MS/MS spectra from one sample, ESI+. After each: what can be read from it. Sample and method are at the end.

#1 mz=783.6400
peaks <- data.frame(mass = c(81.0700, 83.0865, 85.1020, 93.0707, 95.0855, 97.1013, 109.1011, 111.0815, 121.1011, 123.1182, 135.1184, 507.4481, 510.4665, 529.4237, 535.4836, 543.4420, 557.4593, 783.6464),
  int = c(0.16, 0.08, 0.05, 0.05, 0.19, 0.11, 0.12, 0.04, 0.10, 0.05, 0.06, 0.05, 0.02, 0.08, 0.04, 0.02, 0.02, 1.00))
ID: Tentative composition C48H88NaO6+. RT 8.9 min.
Peak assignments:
783.6464 precursor
557.4593 C36H61O4+
535.4836 C36H64NaO+
123.1182 C9H15+
121.1011 C9H13+
111.0815 C7H11O+
109.1011 C8H13+
97.1013 C7H13+
95.0855 C7H11+
93.0707 C7H9+
85.1020 C6H13+
83.0865 C6H11+
81.0700 C6H9+

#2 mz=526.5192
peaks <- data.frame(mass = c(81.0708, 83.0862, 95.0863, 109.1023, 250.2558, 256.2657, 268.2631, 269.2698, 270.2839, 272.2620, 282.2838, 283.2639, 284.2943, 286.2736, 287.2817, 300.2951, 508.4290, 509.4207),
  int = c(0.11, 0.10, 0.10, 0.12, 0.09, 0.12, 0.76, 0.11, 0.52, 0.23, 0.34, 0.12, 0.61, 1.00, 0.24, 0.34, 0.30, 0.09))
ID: Tentative composition C33H68NO3+. RT 8.8 min.
Peak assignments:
286.2736 C17H36NO2+
284.2943 C18H38NO+
283.2639 C18H35O2+
268.2631 C17H34NO+
256.2657 C16H34NO+
109.1023 C8H13+
95.0863 C7H11+
83.0862 C6H11+
81.0708 C6H9+

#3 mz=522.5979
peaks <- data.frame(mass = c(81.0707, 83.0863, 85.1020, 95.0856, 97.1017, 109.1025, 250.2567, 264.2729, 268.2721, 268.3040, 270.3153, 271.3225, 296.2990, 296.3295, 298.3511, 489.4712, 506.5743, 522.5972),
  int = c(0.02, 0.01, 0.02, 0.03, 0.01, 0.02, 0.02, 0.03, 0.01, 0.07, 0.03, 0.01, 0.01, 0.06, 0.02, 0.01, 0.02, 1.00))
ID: Composition C36H76N+; not identified further. RT 8.9 min.

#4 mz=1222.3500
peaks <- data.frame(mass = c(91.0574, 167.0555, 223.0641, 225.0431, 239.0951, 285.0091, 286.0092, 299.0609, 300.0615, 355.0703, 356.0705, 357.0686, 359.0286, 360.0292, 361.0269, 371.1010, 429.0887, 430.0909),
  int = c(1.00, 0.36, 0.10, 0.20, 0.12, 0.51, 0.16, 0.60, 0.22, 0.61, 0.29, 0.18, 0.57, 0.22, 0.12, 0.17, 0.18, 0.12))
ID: Likely siloxane background ion. RT 8.9 min.

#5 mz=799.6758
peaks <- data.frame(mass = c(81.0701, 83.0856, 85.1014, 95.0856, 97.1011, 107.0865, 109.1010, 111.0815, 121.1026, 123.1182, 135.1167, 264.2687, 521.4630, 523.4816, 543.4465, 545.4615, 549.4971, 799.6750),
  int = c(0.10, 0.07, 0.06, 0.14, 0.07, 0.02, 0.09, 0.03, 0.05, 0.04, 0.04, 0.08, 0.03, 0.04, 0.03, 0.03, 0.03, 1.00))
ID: Fragments with one fitting formula: 135.1167 C10H15+, 123.1182 C9H15+, 121.1026 C9H13+, 111.0815 C7H11O+, 109.1010 C8H13+, 107.0865 C8H11+, 97.1011 C7H13+, 95.0856 C7H11+, 85.1014 C6H13+, 83.0856 C6H11+, 81.0701 C6H9+. RT 8.8 min.

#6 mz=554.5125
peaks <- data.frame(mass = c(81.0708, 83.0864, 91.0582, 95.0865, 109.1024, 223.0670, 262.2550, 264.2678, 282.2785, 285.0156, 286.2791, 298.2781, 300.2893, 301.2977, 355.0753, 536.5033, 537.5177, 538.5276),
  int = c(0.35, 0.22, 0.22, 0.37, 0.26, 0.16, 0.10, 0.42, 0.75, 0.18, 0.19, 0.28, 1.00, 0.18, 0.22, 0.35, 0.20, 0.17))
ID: Probably Cer 34:0;O4, C34H69NO5, as [M+H-H2O]+. RT 8.8 min.
Peak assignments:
536.5033 C34H66NO3+
300.2893 C18H38NO2+
282.2785 C18H36NO+
264.2678 C18H34N+
262.2550 C18H32N+
109.1024 C8H13+
95.0865 C7H11+
83.0864 C6H11+
81.0708 C6H9+

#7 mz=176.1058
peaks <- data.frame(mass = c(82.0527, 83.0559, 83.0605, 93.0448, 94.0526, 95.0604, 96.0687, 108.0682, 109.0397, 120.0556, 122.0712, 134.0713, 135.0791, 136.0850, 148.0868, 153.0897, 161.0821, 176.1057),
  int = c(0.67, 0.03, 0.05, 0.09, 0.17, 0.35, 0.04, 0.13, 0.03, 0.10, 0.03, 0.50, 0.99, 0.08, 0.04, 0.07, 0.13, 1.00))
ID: Not annotated. RT 8.7 min.

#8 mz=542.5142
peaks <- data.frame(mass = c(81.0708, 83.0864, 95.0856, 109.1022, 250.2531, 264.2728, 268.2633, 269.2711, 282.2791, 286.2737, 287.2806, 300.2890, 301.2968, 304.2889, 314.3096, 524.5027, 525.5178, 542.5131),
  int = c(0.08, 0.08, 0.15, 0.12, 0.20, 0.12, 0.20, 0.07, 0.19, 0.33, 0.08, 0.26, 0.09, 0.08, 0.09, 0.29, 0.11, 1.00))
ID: Ion C33H68NO4+, likely [M+H]+ of C33H67NO4; structure open. Class: Sphingolipids. RT 8.7 min.
Peak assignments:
542.5131 precursor
524.5027 C33H66NO3+
300.2890 C18H38NO2+
286.2737 C17H36NO2+
282.2791 C18H36NO+
268.2633 C17H34NO+
250.2531 C17H32N+
109.1022 C8H13+
95.0856 C7H11+
83.0864 C6H11+
81.0708 C6H9+

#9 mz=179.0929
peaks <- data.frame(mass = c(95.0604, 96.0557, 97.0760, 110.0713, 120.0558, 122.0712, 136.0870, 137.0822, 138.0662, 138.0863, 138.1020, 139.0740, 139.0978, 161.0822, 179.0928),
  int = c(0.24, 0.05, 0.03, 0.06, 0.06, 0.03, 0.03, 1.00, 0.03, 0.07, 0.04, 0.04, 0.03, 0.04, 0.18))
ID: Ion C8H11N4O+, likely [M+H]+ of C8H10N4O; structure open. RT 8.7 min.
Peak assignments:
179.0928 precursor
137.0822 C6H9N4+
120.0558 C6H6N3+
110.0713 C5H8N3+
96.0557 C4H6N3+
95.0604 C5H7N2+

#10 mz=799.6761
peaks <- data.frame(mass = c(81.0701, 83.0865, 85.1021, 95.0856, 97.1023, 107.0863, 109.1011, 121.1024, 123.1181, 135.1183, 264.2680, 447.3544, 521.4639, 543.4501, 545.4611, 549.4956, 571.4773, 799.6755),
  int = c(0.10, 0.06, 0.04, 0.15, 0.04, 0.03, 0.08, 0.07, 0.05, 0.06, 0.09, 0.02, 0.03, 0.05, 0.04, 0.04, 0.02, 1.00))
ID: Fragments with one fitting formula: 135.1183 C10H15+, 123.1181 C9H15+, 121.1024 C9H13+, 109.1011 C8H13+, 107.0863 C8H11+, 97.1023 C7H13+, 95.0856 C7H11+, 85.1021 C6H13+, 83.0865 C6H11+, 81.0701 C6H9+. RT 8.9 min.

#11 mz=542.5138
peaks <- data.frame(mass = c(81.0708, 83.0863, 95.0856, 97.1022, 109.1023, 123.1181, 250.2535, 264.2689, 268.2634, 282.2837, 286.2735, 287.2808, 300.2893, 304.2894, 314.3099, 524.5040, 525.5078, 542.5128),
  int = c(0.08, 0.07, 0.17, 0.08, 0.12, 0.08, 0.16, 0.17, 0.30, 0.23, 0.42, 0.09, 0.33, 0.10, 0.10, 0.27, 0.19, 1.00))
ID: Ion C33H68NO4+, likely [M+H]+ of C33H67NO4; structure open. Class: Sphingolipids. RT 8.8 min.
Peak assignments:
542.5128 precursor
524.5040 C33H66NO3+
300.2893 C18H38NO2+
286.2735 C17H36NO2+
268.2634 C17H34NO+
264.2689 C18H34N+
250.2535 C17H32N+
123.1181 C9H15+
109.1023 C8H13+
97.1022 C7H13+
95.0856 C7H11+
83.0863 C6H11+
81.0708 C6H9+

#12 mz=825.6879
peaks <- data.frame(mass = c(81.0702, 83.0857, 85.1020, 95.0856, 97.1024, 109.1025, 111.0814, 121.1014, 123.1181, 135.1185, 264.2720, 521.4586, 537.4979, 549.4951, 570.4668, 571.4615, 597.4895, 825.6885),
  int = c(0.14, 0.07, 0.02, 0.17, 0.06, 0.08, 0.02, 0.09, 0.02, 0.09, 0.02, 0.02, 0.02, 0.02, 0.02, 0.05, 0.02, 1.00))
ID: Tentative composition C51H94NaO6+. Class: Glycerolipids. RT 8.9 min.
Peak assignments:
825.6885 precursor
597.4895 C37H66NaO4+
537.4979 C36H66NaO+
123.1181 C9H15+
121.1014 C9H13+
111.0814 C7H11O+
109.1025 C8H13+
97.1024 C7H13+
95.0856 C7H11+
85.1020 C6H13+
83.0857 C6H11+
81.0702 C6H9+

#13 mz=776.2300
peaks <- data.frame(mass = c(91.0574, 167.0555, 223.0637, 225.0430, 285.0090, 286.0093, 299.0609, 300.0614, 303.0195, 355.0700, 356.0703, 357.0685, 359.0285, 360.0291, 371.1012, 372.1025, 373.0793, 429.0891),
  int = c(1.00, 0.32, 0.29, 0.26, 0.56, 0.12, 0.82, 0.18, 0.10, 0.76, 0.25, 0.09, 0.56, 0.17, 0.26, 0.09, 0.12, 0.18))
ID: Likely siloxane background ion. RT 8.9 min.

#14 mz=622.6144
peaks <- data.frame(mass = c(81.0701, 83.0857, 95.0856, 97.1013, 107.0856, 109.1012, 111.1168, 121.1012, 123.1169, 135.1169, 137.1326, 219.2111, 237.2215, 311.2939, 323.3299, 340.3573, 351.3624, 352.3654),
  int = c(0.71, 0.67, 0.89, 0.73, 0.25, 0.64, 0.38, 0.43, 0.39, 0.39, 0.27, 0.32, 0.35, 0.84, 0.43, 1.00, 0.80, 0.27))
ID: Tentative composition C40H80NO3+. RT 8.8 min.
Peak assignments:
351.3624 C24H47O+
340.3573 C22H46NO+
323.3299 C22H43O+
311.2939 C20H39O2+
237.2215 C16H29O+
219.2111 C16H27+
137.1326 C10H17+
135.1169 C10H15+
123.1169 C9H15+
121.1012 C9H13+
111.1168 C8H15+
109.1012 C8H13+
107.0856 C8H11+
97.1013 C7H13+
95.0856 C7H11+
83.0857 C6H11+
81.0701 C6H9+

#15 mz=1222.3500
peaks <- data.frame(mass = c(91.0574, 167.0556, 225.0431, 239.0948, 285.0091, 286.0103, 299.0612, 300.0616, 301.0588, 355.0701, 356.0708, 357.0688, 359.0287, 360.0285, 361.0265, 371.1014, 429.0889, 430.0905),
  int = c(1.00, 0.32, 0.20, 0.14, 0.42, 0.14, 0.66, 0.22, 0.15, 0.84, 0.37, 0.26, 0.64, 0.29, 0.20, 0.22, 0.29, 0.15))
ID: Likely siloxane background ion. RT 8.8 min.

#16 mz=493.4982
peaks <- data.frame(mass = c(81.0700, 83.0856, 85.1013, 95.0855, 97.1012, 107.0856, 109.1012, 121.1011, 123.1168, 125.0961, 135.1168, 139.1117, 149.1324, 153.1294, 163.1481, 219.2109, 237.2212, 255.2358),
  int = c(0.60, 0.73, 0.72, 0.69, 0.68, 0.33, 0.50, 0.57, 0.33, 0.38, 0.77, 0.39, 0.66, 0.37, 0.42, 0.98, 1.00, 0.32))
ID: Tentative composition C33H65O2+. RT 8.9 min.
Peak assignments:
237.2212 C16H29O+
219.2109 C16H27+
163.1481 C12H19+
149.1324 C11H17+
139.1117 C9H15O+
135.1168 C10H15+
125.0961 C8H13O+
123.1168 C9H15+
121.1011 C9H13+
109.1012 C8H13+
107.0856 C8H11+
97.1012 C7H13+
95.0855 C7H11+
85.1013 C6H13+
83.0856 C6H11+
81.0700 C6H9+
Candidates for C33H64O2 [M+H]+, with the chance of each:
heptadecyl (Z)-hexadec-9-enoate, CCCCCCC=CCCCCCCCC(=O)OCCCCCCCCCCCCCCCCC 0.17
something else 0.83

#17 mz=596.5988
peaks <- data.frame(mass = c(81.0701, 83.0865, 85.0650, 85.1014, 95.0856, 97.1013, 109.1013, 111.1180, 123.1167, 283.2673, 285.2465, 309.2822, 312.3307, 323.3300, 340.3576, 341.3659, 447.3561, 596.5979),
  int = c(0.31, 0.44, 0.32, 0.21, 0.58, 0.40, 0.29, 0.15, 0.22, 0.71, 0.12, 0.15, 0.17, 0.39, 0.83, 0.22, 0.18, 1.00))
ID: Fragments with one fitting formula: 123.1167 C9H15+, 111.1180 C8H15+, 109.1013 C8H13+, 97.1013 C7H13+, 95.0856 C7H11+, 85.1014 C6H13+, 83.0865 C6H11+, 81.0701 C6H9+. RT 8.8 min.

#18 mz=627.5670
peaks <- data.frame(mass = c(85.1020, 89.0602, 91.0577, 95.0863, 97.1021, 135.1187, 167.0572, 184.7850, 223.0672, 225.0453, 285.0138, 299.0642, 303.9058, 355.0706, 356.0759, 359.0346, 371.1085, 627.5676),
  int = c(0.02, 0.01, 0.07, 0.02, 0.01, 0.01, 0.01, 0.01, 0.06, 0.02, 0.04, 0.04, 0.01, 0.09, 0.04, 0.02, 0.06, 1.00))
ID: Composition C40H76NaO3+; not identified further. Another ion of the same compound would help confirm this. RT 8.9 min.

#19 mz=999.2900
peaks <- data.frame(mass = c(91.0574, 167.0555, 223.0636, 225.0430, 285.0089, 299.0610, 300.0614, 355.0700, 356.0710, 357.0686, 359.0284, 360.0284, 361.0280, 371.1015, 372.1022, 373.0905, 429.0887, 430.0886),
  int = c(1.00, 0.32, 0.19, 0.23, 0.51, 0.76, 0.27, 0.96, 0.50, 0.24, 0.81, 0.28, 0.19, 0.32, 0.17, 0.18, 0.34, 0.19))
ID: Likely siloxane background ion. RT 8.8 min.

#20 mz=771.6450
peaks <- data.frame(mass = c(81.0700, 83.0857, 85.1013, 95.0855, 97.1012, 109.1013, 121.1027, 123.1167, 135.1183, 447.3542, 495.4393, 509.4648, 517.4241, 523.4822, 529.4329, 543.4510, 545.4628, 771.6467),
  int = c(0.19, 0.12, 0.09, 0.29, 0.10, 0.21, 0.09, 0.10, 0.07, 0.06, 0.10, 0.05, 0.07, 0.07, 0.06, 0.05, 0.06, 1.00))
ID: Ion C47H88NaO6+, likely [M+Na]+ of C47H88O6; structure open. Class: Glycerolipids. A better scan would help confirm this. RT 8.8 min.
Peak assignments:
771.6467 precursor
523.4822 C35H64NaO+
123.1167 C9H15+
109.1013 C8H13+
97.1012 C7H13+
95.0855 C7H11+
85.1013 C6H13+
83.0857 C6H11+
81.0700 C6H9+

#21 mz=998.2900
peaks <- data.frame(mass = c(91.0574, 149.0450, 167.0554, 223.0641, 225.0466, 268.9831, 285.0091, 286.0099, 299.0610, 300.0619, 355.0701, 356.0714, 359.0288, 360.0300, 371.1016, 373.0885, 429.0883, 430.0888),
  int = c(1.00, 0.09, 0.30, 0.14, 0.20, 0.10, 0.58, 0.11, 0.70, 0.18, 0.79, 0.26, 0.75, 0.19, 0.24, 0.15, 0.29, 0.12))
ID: Likely siloxane background ion. RT 8.7 min.

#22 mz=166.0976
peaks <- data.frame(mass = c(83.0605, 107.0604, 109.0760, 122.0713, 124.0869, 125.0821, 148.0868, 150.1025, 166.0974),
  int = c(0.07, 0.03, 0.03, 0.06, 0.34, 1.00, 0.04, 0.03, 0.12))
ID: Ion C8H12N3O+, likely [M+H]+ of C8H11N3O; structure open. A better scan would help confirm this. RT 8.9 min.
Peak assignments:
166.0974 precursor
124.0869 C6H10N3+
122.0713 C6H8N3+
83.0605 C4H7N2+
Candidates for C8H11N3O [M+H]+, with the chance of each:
N-(2,5-dimethylpyrimidin-4-yl)acetamide, CC(=O)Nc1nc(C)ncc1C (in silico) 0.08
CC(=O)Nc1cnc(C)nc1C (in silico) 0.04
CC(=O)Nc1nc(C)cnc1C (in silico) 0.03
something else 0.85

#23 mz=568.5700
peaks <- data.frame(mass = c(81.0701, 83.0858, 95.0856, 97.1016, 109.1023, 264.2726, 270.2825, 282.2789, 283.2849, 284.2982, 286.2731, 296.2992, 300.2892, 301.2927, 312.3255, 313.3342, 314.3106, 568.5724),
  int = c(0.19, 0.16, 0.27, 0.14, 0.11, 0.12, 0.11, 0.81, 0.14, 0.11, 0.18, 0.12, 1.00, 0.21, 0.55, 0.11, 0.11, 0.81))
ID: Fragments with one fitting formula: 109.1023 C8H13+, 97.1016 C7H13+, 95.0856 C7H11+, 83.0858 C6H11+, 81.0701 C6H9+. Tentative formulas, best first: C36H74NO3+, score 0.31. RT 8.8 min.

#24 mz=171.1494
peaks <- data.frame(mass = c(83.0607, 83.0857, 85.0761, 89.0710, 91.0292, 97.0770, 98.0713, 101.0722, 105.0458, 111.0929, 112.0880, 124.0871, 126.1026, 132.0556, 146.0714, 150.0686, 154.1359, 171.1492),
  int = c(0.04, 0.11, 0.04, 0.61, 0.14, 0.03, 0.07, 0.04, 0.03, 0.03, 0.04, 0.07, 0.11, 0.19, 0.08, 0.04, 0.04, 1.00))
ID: Tentative composition C9H19N2O+. RT 8.7 min.
Peak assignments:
171.1492 precursor
111.0929 C6H11N2+
101.0722 C4H9N2O+
97.0770 C5H9N2+
89.0710 C3H9N2O+
85.0761 C4H9N2+
83.0857 C6H11+
83.0607 C4H7N2+

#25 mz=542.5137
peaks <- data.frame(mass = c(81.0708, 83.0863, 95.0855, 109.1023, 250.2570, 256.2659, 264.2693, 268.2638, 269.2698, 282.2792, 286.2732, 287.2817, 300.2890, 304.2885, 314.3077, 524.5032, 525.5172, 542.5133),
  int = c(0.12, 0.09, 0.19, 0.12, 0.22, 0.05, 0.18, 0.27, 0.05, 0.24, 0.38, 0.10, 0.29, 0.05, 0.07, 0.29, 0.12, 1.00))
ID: Ion C33H68NO4+, likely [M+H]+ of C33H67NO4; structure open. RT 8.9 min.
Peak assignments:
542.5133 precursor
524.5032 C33H66NO3+
314.3077 C19H40NO2+
300.2890 C18H38NO2+
286.2732 C17H36NO2+
282.2792 C18H36NO+
268.2638 C17H34NO+
264.2693 C18H34N+
256.2659 C16H34NO+
109.1023 C8H13+
95.0855 C7H11+
83.0863 C6H11+
81.0708 C6H9+

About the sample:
Instrument: Q Exactive
Preparation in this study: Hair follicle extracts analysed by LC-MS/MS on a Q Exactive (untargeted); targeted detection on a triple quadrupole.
This injection: run type: standard
Data set: hair follicles propimycin detection
MassIVE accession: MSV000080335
